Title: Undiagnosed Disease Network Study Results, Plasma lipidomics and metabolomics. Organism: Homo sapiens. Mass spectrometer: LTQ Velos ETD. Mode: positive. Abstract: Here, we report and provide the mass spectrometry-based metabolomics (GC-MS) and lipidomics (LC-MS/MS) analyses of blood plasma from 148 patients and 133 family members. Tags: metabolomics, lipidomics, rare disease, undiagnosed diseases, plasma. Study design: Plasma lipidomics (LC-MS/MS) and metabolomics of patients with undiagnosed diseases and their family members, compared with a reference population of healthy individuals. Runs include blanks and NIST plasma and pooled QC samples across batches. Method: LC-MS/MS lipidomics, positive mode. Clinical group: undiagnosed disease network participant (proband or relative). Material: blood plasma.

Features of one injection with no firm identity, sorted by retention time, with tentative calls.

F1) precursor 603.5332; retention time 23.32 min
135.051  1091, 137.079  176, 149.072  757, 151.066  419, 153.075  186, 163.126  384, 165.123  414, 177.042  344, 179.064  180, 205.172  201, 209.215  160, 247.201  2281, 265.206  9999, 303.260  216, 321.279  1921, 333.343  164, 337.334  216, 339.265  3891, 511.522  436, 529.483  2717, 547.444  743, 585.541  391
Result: The ion is C39H71O4+. This scan alone may not settle the call. Much of the strong signal is not assigned to this ion.

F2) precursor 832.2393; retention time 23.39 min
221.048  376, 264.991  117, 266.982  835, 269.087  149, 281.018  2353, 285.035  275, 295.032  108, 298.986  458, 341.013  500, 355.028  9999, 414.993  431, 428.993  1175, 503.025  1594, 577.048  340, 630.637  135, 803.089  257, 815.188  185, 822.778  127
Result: Likely siloxane background ion. This scan alone may not settle the call. Confidence 0.93.

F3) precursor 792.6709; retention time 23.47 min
264.187  5966 "C20H24+•", 282.161  128, 366.392  203, 444.283  135, 600.505  441, 612.516  9999, 614.536  1498 "C36H72NO6+", 630.522  2717 "C40H70O5+•", 667.539  626, 668.536  232
Result: The ion is C48H90NO7+. This scan alone may not settle the call. Confidence 0.98.

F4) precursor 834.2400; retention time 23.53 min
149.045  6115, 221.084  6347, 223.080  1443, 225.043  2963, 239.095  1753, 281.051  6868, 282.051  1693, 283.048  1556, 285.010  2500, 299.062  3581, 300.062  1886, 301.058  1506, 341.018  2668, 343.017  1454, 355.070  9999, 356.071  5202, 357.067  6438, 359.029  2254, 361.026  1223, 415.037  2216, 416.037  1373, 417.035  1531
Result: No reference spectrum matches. No formula scored well. Small ions: 149.045 C5H9O5+.

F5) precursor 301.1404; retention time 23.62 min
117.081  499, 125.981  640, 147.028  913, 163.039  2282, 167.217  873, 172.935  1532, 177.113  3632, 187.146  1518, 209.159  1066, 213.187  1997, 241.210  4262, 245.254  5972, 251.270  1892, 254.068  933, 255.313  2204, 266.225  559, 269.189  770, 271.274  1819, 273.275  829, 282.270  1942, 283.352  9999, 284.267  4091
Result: The ion is C16H22NaO4+. This ion alone may not settle the call. Much of the strong signal is not assigned to this ion.

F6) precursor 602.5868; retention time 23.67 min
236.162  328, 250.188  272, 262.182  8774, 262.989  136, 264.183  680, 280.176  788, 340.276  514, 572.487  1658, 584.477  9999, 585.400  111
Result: The ion is C40H76NO2+. This scan alone may not settle the call. Much of the strong signal is not assigned to this ion.

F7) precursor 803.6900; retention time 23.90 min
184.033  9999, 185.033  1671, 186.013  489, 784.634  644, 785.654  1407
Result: Best ion formula, uncertain: C46H94N2O6P+. The selected precursor is its M+2 isotope peak.

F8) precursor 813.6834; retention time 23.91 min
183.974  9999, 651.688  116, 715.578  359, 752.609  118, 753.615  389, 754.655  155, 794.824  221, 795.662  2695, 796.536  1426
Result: Best ion formula, uncertain: C47H94N2O6P+. This scan alone may not settle the call.

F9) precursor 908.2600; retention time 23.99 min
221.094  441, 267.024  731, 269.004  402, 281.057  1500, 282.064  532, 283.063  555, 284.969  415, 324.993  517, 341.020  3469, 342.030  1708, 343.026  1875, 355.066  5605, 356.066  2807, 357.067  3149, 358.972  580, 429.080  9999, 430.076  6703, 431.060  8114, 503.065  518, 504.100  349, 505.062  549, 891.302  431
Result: Likely siloxane background ion. This scan alone may not settle the call. Confidence 0.93.

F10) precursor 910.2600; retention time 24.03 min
267.004  494, 268.936  674, 281.000  842 "C4H9O14+", 281.985  604, 283.023  1099, 327.044  512, 341.037  1388 "C13H11NO10+•", 342.066  1507 "C10H16NO12+", 343.000  2179 "C5H11O17+", 343.973  934 "C7H6NO15+", 355.032  2464 "C17H9NO8+•", 356.005  2856, 357.030  4196 "C10H13O14+", 358.030  1184, 359.091  1492 "C22H15O5+", 360.984  480, 429.018  3618, 430.055  3972 "C23H12NO8+", 431.031  9999 "C12H15O17+", 432.043  4060, 433.071  3911, 505.018  633
Result: Best ion formula, uncertain: C40H48NO23+. Confidence 0.52.

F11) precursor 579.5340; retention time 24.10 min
95.085  3098 "C7H11+", 96.089  122, 97.101  1313 "C7H13+", 99.080  60, 109.101  2210 "C8H13+", 110.105  118, 111.117  635 "C8H15+", 123.117  1402 "C9H15+", 124.120  65, 125.133  245 "C9H17+", 137.133  731 "C10H17+", 139.148  61, 151.148  315 "C11H19+", 165.164  212 "C12H21+", 179.180  102, 221.227  251 "C16H29+", 239.237  1247 "C16H31O+", 240.241  136, 249.258  218 "C18H33+", 267.268  754 "C18H35O+", 268.272  88, 579.535  9999 "C37H71O4+ (precursor)"
Result: Best ion formula, uncertain: C37H71O4+.

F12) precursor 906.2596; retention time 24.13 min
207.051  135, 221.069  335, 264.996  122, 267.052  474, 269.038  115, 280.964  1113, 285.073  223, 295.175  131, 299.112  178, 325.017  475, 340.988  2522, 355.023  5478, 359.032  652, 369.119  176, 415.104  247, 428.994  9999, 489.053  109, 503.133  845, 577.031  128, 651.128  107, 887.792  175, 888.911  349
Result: Likely siloxane background ion. This scan alone may not settle the call. Confidence 0.93.

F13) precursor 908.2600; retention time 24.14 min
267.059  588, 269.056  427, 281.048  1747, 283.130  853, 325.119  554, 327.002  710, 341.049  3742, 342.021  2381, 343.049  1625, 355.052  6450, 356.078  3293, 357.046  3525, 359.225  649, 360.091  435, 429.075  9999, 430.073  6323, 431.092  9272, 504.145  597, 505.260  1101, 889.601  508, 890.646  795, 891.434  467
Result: Likely siloxane background ion. This scan alone may not settle the call. Confidence 0.93.

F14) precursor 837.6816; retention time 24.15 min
654.706  1874, 655.702  525, 778.611  9999 "C44H86NNaO6P+", 779.247  6865
Result: A weak lead: SM 42:1;O2, C47H95N2O6P, [M+Na]+. Confidence 0.69.

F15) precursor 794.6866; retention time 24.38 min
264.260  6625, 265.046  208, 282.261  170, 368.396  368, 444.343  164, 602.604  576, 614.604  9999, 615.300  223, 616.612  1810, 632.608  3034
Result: The ion is C48H92NO7+. This scan alone may not settle the call.

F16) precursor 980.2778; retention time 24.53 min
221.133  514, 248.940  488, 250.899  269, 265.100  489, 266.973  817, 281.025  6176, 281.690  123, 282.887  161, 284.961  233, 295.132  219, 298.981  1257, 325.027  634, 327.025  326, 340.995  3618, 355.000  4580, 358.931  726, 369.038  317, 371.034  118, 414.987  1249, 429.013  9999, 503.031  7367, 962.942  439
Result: Likely siloxane background ion. This scan alone may not settle the call. Confidence 0.93.

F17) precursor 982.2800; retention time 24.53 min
221.023  1677, 267.029  1437, 281.003  9999, 281.979  2961, 283.068  4270 "C12H13NO7+•", 299.021  2228, 300.943  1302, 325.034  1521 "C17H9O7+", 341.013  4018, 342.095  1990 "C15H18O9+•", 342.969  1694, 355.128  5385, 356.055  2512, 357.107  2457, 414.965  1874, 429.044  9862 "C20H13O11+", 430.050  5595, 431.011  8114, 503.047  6313 "C22H15O14+", 504.033  5073, 505.115  6840, 965.131  1614
Result: Best ion formula, uncertain: C43H52NO25+. This scan alone may not settle the call. Confidence 0.73.

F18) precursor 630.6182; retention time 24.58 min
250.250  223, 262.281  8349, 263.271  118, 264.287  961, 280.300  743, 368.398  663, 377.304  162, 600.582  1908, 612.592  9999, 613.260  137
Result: Best ion formula, uncertain: C42H80NO2+. This scan alone may not settle the call. Much of the strong signal is not assigned to this ion.

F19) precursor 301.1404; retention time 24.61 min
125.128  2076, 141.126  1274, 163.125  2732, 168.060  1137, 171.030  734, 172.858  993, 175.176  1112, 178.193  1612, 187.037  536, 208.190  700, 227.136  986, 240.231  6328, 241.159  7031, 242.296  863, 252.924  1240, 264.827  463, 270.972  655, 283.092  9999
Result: The ion is C16H22NaO4+. This ion alone may not settle the call.

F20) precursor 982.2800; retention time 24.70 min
266.872  3026, 280.925  9999 "C2HO16+", 282.053  4117 "C16H10O5+•", 283.018  3226 "C7H9NO11+•", 299.104  2695, 324.945  1764, 340.954  4550, 341.939  1666, 343.041  2697, 355.024  4213, 356.087  2566, 356.972  1913, 417.061  1584 "C23H13O8+", 429.008  9867, 430.078  5956 "C20H16NO10+", 430.952  6951, 503.049  6525, 504.097  3853 "C19H22NO15+", 504.997  6599, 893.779  1249, 963.846  4949, 964.878  2664
Result: Best ion formula, uncertain: C43H52NO25+. This scan alone may not settle the call. Confidence 0.78.

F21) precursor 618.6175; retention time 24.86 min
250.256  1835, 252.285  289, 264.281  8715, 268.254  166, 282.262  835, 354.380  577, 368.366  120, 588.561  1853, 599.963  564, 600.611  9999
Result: Best ion formula, uncertain: C41H80NO2+.

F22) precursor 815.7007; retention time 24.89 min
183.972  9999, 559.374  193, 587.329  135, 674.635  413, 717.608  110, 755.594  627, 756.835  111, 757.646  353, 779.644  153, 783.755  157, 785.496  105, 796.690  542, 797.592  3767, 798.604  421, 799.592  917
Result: Best ion formula, uncertain: C47H96N2O6P+. This scan alone may not settle the call. Much of the strong signal is not assigned to this ion.
